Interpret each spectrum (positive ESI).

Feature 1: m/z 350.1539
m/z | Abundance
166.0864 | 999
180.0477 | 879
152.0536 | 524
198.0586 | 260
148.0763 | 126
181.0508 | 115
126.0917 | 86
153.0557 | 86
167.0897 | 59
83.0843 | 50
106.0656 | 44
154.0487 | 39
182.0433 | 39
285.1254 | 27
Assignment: Small ions: 166.0864 C9H12NO2+, 126.0917 C7H12NO+. No formula scored well. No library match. RT 4.4 min.

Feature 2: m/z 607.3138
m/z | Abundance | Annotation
319.1659 | 999 | C17H23N2O4+
317.1500 | 791 | C17H21N2O4+
301.1543 | 502 | C17H21N2O3+
303.1685 | 377 | 
315.1346 | 373 | C17H19N2O4+
180.1012 | 235 | C8H12N4O+•
320.1662 | 168 | 
484.2476 | 144 | 
316.1370 | 125 | 
120.0814 | 105 | C8H10N+
302.1608 | 99 | C14H24NO6+
318.1519 | 99 | 
194.0815 | 74 | C10H12NO3+
482.2307 | 56 | 
Assignment: C33H43N4O7+; most likely C33H42N4O7 as [M+H]+. No structure assigned. Class: Tetrapyrroles and derivatives. Confidence 0.85. RT 4.4 min.

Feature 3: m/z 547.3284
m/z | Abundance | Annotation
298.1678 | 999 | C18H22N2O2+•
422.2451 | 563 | C25H32N3O3+
547.3262 | 425 | 
297.1596 | 277 | C18H21N2O2+
272.1492 | 258 | C11H20N4O4+•
299.1686 | 217 | 
423.2488 | 169 | 
545.3188 | 74 | 
420.2326 | 61 | C30H30NO+
225.1369 | 56 | 
273.1580 | 55 | 
180.0989 | 52 | C5H14N3O4+
126.0903 | 43 | 
136.0771 | 36 | 
Assignment: C32H43N4O4+; most likely C32H42N4O4 as [M+H]+. No structure assigned. A better scan would help confirm this. Confidence 0.74. RT 4.4 min.

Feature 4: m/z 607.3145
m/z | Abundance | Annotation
319.1651 | 999 | C17H23N2O4+
315.1364 | 259 | C20H17N3O+•
301.1540 | 254 | 
303.1702 | 112 | C17H23N2O3+
317.1492 | 103 | C17H21N2O4+
358.1867 | 96 | C17H28NO7+
320.1693 | 86 | 
484.2473 | 85 | 
302.1583 | 79 | 
357.1822 | 65 | C20H25N2O4+
313.1218 | 58 | 
180.1015 | 57 | C10H14NO2+
126.0909 | 56 | C7H12NO+
316.1385 | 52 | 
Assignment: C33H43N4O7+; most likely C33H42N4O7 as [M+H]+. No structure assigned. Class: Tetrapyrroles and derivatives. Confidence 0.85. RT 4.4 min.

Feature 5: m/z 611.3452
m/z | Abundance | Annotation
319.1660 | 999 | C17H23N2O4+
484.2830 | 168 | 
320.1690 | 155 | 
180.1022 | 151 | C10H14NO2+
609.3620 | 136 | 
359.1974 | 113 | C20H27N2O4+
301.1558 | 94 | C17H21N2O3+
305.1862 | 64 | C17H25N2O3+
485.2842 | 58 | 
430.2727 | 55 | 
303.1719 | 43 | 
259.1432 | 33 | 
321.1707 | 28 | 
129.1003 | 24 | 
Assignment: C33H47N4O7+; most likely C33H46N4O7 as [M+H]+. No structure assigned. A better scan would help confirm this. Confidence 0.80. RT 4.4 min.

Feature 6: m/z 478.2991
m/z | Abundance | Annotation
380.3324 | 999 | C27H42N+ loss of H2O4S
381.3358 | 371 | 
398.3435 | 321 | C27H44NO+ loss of SO3
382.3441 | 311 | 
478.2997 | 301 | precursor
383.3522 | 144 | 
400.3572 | 81 | 
399.3499 | 70 | 
345.2199 | 65 | 
184.0726 | 64 | 
84.0821 | 49 | 
104.1083 | 48 | 
133.1055 | 47 | C7H17S+
Assignment: Ion formula probably C27H44NO4S+. Class: Steroids and steroid derivatives. Confidence 0.63. RT 4.5 min.

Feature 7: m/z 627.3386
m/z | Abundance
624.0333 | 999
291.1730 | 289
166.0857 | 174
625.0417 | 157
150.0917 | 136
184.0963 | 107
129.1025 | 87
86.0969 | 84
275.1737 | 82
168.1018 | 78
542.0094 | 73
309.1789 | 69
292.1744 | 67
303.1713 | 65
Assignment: Small ions: 150.0917 C9H12NO+, 129.1025 C6H13N2O+, 86.0969 C5H12N+. No formula scored well. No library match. RT 4.5 min.

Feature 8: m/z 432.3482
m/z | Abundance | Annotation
414.3372 | 999 | C27H44NO2+ loss of H2O
415.3407 | 332 | 
112.0758 | 110 | C6H10NO+
416.3369 | 65 | 
146.0274 | 61 | 
273.2197 | 40 | 
124.1110 | 38 | 
244.1385 | 34 | 
432.3445 | 27 | precursor
283.2474 | 26 | 
167.0901 | 25 | 
84.0805 | 23 | 
255.1497 | 22 | 
97.0153 | 20 | 
Assignment: Ion formula C27H46NO3+; adduct and structure open. A better scan would help confirm this. Confidence 0.97. RT 4.5 min.

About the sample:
Organism or sample type: Homo sapiens
Instrument: maXis
Preparation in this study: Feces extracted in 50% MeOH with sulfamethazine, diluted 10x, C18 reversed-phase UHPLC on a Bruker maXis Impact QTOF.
Sample metadata: treatment: with buffer; extract: 50% methanol; method: C18 RP-UHPLC, Bruker maXis Impact; clinical group: HIV infection with opioid and methamphetamine addiction; material: feces
Title: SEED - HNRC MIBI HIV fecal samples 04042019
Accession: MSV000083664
